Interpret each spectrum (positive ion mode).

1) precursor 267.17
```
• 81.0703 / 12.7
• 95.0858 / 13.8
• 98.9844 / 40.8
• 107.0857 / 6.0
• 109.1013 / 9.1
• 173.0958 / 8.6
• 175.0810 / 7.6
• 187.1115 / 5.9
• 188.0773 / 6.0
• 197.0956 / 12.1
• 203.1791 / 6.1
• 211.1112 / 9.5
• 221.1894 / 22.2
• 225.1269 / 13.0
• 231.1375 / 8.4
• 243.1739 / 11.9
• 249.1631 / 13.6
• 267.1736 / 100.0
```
Fragments with one fitting formula: 109.1013 C8H13+, 107.0857 C8H11+, 95.0858 C7H11+. It comes off at 40.6 min.

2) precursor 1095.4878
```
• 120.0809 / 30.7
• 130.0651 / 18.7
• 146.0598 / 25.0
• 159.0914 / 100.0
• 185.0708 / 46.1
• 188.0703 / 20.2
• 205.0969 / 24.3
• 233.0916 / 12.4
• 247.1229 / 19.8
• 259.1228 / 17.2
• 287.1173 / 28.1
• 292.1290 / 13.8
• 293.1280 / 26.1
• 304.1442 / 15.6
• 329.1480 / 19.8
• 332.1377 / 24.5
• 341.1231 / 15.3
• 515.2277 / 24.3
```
Fragments with one fitting formula: 159.0914 C10H11N2+, 130.0651 C9H8N+, 120.0809 C8H10N+. It comes off at 40.7 min.

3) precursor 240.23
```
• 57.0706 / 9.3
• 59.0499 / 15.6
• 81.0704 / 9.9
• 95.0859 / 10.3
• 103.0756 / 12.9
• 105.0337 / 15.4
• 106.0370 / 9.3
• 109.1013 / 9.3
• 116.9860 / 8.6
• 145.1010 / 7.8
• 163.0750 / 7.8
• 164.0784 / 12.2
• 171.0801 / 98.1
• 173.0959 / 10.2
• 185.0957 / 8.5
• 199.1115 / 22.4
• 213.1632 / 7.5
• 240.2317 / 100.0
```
Not annotated. It comes off at 40.6 min.

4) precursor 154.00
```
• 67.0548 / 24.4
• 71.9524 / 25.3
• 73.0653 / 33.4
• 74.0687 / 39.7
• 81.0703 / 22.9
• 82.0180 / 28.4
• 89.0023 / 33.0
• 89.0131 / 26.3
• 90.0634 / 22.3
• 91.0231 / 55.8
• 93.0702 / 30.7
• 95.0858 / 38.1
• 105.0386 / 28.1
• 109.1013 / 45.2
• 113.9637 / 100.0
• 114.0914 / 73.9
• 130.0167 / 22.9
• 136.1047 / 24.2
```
Unknown. It comes off at 40.5 min.

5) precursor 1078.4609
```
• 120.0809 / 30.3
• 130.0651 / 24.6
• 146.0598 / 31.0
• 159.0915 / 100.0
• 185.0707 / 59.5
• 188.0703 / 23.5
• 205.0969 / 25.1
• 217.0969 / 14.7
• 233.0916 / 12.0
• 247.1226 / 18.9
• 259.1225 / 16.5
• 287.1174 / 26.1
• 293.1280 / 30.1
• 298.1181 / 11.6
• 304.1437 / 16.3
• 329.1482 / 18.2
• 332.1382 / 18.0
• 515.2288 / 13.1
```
Fragments with one fitting formula: 159.0915 C10H11N2+, 130.0651 C9H8N+, 120.0809 C8H10N+. It comes off at 40.6 min.

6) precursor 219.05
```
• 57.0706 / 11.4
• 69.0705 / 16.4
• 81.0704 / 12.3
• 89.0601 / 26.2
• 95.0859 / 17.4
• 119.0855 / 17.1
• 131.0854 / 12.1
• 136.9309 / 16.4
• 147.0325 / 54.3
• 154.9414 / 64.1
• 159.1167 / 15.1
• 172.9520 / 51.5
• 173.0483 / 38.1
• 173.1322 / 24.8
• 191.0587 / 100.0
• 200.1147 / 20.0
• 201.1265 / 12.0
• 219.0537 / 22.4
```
Unknown. It comes off at 40.5 min.

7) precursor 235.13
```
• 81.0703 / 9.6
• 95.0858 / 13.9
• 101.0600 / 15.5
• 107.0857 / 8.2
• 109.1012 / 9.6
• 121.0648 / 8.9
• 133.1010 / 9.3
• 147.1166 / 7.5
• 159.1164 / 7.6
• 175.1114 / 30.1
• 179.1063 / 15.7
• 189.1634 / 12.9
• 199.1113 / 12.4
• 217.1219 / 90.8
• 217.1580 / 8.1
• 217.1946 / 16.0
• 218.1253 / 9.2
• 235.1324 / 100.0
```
Fragments with one fitting formula: 109.1012 C8H13+, 107.0857 C8H11+, 101.0600 C5H9O2+, 95.0858 C7H11+. It comes off at 40.6 min.

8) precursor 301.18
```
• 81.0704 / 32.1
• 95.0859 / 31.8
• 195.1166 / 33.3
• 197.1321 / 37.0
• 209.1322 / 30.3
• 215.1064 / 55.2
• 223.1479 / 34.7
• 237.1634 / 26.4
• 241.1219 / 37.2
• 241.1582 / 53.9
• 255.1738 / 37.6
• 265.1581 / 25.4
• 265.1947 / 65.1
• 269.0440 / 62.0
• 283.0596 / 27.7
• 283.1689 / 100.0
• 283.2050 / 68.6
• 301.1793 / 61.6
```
Probably not a sample metabolite as such: calcium adduct ion, CaC11H30N2O3Na+. Estimated probability 0.56. It comes off at 40.5 min.

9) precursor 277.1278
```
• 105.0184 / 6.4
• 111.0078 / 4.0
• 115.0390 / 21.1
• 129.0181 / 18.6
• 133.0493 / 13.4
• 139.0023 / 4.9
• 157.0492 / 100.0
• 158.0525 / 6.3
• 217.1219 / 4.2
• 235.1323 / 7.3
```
Fragments with one fitting formula: 157.0492 C7H9O4+, 133.0493 C5H9O4+, 129.0181 C5H5O4+, 115.0390 C5H7O3+, 105.0184 C3H5O4+. It comes off at 40.6 min.

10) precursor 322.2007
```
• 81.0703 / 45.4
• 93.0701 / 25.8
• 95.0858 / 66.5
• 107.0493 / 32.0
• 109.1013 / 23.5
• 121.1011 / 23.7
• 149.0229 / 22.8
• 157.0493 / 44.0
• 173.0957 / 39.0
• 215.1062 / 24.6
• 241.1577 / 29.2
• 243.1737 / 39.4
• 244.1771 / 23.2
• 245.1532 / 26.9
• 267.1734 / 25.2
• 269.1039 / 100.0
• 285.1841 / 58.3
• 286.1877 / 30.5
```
Fragments with one fitting formula: 157.0493 C7H9O4+, 149.0229 C8H5O3+, 109.1013 C8H13+, 107.0493 C7H7O+, 95.0858 C7H11+, 93.0701 C7H9+. It comes off at 40.6 min.

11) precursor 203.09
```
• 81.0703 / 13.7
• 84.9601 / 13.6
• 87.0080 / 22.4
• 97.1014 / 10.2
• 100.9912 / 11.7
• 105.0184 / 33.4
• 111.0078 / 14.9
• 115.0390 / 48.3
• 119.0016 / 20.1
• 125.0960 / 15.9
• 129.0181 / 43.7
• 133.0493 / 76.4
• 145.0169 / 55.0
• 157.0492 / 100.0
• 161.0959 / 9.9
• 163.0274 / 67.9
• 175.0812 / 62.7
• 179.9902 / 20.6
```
Fragments with one fitting formula: 157.0492 C7H9O4+, 133.0493 C5H9O4+, 129.0181 C5H5O4+, 125.0960 C8H13O+, 115.0390 C5H7O3+, 105.0184 C3H5O4+, 97.1014 C7H13+, 87.0080 C3H3O3+. It comes off at 40.5 min.

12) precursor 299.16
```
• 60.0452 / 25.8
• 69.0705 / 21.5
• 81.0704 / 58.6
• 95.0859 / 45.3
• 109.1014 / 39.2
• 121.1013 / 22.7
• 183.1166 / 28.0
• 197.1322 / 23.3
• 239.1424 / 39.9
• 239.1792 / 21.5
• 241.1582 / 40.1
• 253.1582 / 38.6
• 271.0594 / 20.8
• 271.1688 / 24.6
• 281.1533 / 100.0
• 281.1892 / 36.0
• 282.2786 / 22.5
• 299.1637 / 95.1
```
Fragments with one fitting formula: 109.1014 C8H13+, 95.0859 C7H11+. It comes off at 40.7 min.

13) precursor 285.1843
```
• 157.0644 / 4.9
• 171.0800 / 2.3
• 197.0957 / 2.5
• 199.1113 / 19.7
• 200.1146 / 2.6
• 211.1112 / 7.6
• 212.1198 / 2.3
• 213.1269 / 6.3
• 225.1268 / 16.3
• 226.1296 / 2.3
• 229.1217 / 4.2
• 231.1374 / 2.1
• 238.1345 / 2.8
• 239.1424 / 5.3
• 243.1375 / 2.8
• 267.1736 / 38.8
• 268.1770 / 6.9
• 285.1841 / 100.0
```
Fragments with one fitting formula: 171.0800 C12H11O+, 157.0644 C11H9O+. It comes off at 40.8 min.

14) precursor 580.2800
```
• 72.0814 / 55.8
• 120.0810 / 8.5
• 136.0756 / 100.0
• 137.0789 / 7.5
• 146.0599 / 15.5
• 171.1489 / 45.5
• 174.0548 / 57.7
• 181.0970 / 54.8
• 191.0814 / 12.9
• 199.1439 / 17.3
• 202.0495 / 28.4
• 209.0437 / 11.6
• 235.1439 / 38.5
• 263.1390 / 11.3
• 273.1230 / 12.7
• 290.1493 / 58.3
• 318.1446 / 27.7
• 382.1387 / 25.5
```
Fragments with one fitting formula: 171.1489 C9H19N2O+, 136.0756 C8H10NO+, 120.0810 C8H10N+. It comes off at 40.5 min.

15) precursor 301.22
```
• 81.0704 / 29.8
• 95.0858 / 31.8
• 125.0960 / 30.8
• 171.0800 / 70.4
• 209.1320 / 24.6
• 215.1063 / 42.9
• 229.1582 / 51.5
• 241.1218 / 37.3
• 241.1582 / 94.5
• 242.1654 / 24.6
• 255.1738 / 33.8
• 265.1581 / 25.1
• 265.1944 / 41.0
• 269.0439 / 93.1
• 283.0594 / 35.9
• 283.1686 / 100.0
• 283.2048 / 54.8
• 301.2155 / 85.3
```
Fragments with one fitting formula: 125.0960 C8H13O+, 95.0858 C7H11+. It comes off at 40.8 min.

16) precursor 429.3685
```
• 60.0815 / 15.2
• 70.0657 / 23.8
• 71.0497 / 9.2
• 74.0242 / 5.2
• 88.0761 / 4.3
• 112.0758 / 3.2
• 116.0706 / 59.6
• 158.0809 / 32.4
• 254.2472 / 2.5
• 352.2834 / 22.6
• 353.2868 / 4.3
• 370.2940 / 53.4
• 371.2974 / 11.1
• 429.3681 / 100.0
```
Fragments with one fitting formula: 158.0809 C7H12NO3+, 116.0706 C5H10NO2+, 112.0758 C6H10NO+, 88.0761 C4H10NO+. It comes off at 40.7 min.

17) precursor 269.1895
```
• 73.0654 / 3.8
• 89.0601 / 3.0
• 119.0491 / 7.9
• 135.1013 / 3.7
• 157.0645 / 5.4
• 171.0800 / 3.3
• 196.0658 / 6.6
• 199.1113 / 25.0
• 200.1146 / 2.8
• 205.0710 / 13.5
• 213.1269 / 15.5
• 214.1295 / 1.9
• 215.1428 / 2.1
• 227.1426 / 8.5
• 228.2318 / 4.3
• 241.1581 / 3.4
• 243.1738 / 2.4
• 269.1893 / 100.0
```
Fragments with one fitting formula: 135.1013 C6H15O3+. It comes off at 40.7 min.

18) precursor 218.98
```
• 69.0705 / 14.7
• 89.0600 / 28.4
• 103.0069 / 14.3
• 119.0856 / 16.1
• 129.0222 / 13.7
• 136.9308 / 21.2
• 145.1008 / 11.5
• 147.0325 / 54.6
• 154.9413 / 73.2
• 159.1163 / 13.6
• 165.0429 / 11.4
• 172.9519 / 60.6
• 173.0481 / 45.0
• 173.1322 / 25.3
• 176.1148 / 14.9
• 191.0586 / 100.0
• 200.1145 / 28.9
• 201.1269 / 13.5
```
Unassigned. It comes off at 40.8 min.

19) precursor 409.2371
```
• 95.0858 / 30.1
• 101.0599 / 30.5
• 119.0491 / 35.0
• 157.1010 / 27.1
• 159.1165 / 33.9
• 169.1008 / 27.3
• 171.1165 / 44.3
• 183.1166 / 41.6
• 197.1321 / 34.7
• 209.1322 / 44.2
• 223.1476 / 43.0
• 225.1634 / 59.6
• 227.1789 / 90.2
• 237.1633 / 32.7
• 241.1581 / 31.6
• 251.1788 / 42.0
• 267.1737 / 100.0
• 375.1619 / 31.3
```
Fragments with one fitting formula: 171.1165 C13H15+, 169.1008 C13H13+, 159.1165 C12H15+, 157.1010 C12H13+, 101.0599 C5H9O2+, 95.0858 C7H11+. It comes off at 40.7 min.

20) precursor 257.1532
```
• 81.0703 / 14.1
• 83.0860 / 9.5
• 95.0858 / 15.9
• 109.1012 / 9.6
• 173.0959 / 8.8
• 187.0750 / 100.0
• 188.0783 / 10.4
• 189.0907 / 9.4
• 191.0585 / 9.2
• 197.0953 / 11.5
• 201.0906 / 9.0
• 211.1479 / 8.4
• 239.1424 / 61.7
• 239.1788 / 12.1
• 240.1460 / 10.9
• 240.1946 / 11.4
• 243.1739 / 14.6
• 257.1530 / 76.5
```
Fragments with one fitting formula: 109.1012 C8H13+, 95.0858 C7H11+. It comes off at 40.6 min.

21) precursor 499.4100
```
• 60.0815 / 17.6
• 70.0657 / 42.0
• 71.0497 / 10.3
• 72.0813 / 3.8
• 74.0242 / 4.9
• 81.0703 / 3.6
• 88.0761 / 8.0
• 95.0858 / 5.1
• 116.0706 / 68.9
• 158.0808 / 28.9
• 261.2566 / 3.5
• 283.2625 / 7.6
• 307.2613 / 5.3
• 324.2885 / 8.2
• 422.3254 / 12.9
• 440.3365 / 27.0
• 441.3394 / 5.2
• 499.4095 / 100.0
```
Fragments with one fitting formula: 158.0808 C7H12NO3+, 116.0706 C5H10NO2+, 95.0858 C7H11+, 81.0703 C6H9+. It comes off at 40.7 min.

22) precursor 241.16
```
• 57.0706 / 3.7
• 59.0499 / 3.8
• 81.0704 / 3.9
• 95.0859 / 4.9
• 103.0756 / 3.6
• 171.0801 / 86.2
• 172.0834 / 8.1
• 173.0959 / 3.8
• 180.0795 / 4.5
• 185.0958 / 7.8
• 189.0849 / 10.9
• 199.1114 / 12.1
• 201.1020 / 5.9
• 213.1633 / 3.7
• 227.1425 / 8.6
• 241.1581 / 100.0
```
Fragments with one fitting formula: 95.0859 C7H11+. It comes off at 40.7 min.

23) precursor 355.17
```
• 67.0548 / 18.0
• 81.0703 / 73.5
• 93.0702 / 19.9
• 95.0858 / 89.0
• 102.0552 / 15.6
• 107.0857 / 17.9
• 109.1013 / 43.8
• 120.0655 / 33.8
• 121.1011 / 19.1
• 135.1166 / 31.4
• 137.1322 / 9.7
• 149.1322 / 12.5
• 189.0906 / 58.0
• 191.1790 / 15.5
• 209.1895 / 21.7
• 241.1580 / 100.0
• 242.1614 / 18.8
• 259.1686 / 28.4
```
Fragments with one fitting formula: 149.1322 C11H17+, 137.1322 C10H17+, 135.1166 C10H15+, 120.0655 C4H10NO3+, 109.1013 C8H13+, 107.0857 C8H11+, 102.0552 C4H8NO2+, 95.0858 C7H11+, 93.0702 C7H9+. It comes off at 40.7 min.

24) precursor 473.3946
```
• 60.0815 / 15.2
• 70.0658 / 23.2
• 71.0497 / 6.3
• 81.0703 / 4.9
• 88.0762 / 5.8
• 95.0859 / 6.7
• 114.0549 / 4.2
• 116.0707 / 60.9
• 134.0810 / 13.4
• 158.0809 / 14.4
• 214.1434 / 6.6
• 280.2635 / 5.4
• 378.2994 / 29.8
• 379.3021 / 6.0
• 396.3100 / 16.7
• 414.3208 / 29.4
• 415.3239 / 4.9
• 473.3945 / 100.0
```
Fragments with one fitting formula: 158.0809 C7H12NO3+, 134.0810 C5H12NO3+, 116.0707 C5H10NO2+, 114.0549 C5H8NO2+. It comes off at 40.7 min.

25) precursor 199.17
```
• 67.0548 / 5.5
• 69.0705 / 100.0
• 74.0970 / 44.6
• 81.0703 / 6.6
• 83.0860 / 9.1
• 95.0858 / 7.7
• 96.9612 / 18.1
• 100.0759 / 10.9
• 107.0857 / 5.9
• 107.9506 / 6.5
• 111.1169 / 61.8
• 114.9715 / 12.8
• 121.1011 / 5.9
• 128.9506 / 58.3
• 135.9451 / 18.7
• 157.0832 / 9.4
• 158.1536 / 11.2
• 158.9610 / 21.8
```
Fragments with one fitting formula: 111.1169 C8H15+, 95.0858 C7H11+. It comes off at 40.7 min.

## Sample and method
Species: Aspergillus wentii
MS platform: Q Exactive
Project: FAC-MS A terreus
